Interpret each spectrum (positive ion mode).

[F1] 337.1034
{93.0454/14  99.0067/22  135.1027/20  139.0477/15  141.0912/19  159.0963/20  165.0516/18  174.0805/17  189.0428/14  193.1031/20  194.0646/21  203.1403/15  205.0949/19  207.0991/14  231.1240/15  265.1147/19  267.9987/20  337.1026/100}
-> Tentative composition C18H18NaO5+. This ion alone may not settle the call. RT 57 s.

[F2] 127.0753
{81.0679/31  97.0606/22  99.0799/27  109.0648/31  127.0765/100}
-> Likely formula C7H10O2 ([M+H]+, ion C7H11O2+). RT 48 s.
Peak assignments: 99.0799: C6H11O+ (loss of CO); 109.0648: C7H9O+ (loss of H2O); 127.0765: C7H11O2+ (precursor)
Chance of each structure for C7H10O2 [M+H]+: 3-methyl-2-oxocyclopentane-1-carbaldehyde, CC1CCC(C=O)C1=O, p=0.09; 2-methyl-5-oxocyclopentane-1-carbaldehyde, CC1CCC(=O)C1C=O, p=0.07; 1-Cyclohexene-1-carboxylic acid, O=C(O)C1=CCCCC1, p=0.05; other, p=0.79

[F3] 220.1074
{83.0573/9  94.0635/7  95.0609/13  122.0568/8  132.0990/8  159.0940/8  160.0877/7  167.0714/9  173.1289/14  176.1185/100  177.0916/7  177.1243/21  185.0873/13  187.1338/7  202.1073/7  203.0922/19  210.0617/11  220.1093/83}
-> Tentative composition C11H14N3O2+. This spectrum alone may not be enough to confirm it. RT 47 s.
Peak assignments: 94.0635: C6H8N+; 95.0609: C5H7N2+; 160.0877: C9H10N3+ (loss of C2H4O2); 176.1185: C10H14N3+ (loss of CO2); 220.1093: C11H14N3O2+ (precursor)

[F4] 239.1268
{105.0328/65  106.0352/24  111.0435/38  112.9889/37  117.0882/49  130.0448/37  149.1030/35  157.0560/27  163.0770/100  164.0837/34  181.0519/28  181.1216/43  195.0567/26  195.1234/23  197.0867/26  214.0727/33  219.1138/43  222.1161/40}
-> Tentative composition C13H19O4+. This spectrum alone may not be enough to confirm it. RT 59 s.

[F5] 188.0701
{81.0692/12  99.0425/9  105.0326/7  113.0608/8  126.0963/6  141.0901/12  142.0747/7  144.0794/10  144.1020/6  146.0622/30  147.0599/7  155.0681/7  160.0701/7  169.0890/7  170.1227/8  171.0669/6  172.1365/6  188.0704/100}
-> Tentative composition C11H10NO2+. RT 69 s.

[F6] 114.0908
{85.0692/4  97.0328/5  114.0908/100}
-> The ion is C6H12NO+. A better scan would help confirm this. RT 78 s.

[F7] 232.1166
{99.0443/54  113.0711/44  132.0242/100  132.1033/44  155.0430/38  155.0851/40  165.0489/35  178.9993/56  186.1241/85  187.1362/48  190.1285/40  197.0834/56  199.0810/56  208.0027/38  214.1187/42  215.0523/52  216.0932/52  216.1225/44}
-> Tentative composition C10H18NO5+. A better scan would help confirm this. Much of the strong signal is not assigned to this ion. RT 53 s.

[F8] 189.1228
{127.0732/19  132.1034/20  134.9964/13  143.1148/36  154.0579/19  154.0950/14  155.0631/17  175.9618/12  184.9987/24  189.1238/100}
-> Tentative composition C8H17N2O3+. RT 47 s.

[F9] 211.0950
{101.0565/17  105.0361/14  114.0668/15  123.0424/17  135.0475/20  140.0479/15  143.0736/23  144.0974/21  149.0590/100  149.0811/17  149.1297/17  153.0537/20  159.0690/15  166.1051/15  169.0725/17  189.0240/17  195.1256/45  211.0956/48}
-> The ion is C11H15O4+. A better scan would help confirm this. Much of the strong signal is not assigned to this ion. RT 58 s.

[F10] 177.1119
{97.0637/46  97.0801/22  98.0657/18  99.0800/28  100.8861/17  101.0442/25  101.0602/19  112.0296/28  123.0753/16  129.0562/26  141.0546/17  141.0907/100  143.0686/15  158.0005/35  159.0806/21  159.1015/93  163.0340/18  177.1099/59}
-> Neutral losses: H2O to 159.1015, 2 H2O to 141.0907. Tentative formulas, best first: C8H17O4+ (49% of fragment height). If right, neutral C8H16O4, [M+H]+. If C8H17O4+: assigned ions: 159.1015 C8H15O3+, 143.0686 C7H11O3+, 141.0907 C8H13O2+, 129.0562 C6H9O3+, 101.0602 C5H9O2+, 99.0800 C6H11O+, 97.0637 C6H9O+. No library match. RT 63 s.

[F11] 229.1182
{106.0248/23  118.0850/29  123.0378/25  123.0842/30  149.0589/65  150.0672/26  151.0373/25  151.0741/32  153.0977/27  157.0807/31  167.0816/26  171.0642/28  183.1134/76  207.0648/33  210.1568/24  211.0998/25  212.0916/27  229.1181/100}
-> Likely formula C10H16N2O4 ([M+H]+, ion C10H17N2O4+). A better scan would help confirm this. RT 71 s.
Peak assignments: 118.0850: C5H12NO2+; 149.0589: C9H9O2+ (loss of CH8N2O2); 151.0373: C8H7O3+ (loss of C2H10N2O); 151.0741: C9H11O2+ (loss of CH6N2O2); 167.0816: C8H11N2O2+ (loss of C2H6O2); 171.0642: C8H11O4+ (loss of C2H6N2); 183.1134: C9H15N2O2+ (loss of CH2O2); 212.0916: C10H14NO4+ (loss of NH3); 229.1181: C10H17N2O4+ (precursor)
Chance of each structure for C10H16N2O4 [M+H]+: Pyroglutamylvaline, CC(C)C(NC(=O)C1CCC(=O)N1)C(=O)O, p=0.35; other, p=0.65

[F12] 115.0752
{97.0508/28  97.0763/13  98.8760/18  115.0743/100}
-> Tentative composition C6H11O2+. RT 69 s.

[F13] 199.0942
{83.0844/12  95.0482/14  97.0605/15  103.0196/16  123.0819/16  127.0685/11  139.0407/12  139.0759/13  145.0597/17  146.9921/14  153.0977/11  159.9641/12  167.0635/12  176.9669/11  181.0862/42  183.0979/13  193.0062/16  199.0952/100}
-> Tentative composition C10H15O4+. A better scan would help confirm this. RT 62 s.

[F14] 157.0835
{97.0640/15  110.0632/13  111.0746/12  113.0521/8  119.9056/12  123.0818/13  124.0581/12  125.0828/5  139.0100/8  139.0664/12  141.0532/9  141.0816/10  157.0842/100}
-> Tentative composition C6H14NaO3+. A better scan would help confirm this. RT 53 s.

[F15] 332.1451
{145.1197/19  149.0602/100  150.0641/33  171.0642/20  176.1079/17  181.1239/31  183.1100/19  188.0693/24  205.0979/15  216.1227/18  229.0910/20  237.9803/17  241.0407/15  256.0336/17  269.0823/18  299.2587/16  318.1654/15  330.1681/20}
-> Tentative composition C18H22NO5+. A better scan would help confirm this. RT 74 s.
Peak assignments: 149.0602: C9H9O2+; 171.0642: C8H11O4+; 176.1079: C11H14NO+; 181.1239: C11H17O2+; 188.0693: C11H10NO2+; 216.1227: C10H18NO4+; 269.0823: C16H13O4+ (loss of C2H9NO)

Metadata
Species: Homo sapiens
Instrument: maXis
Preparation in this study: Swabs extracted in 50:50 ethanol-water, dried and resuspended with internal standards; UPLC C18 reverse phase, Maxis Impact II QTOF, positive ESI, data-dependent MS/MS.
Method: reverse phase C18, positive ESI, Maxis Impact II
Clinical group: healthy
Material: skin swab, lower back
Time: Week 12
Project: Lululemon clothes study
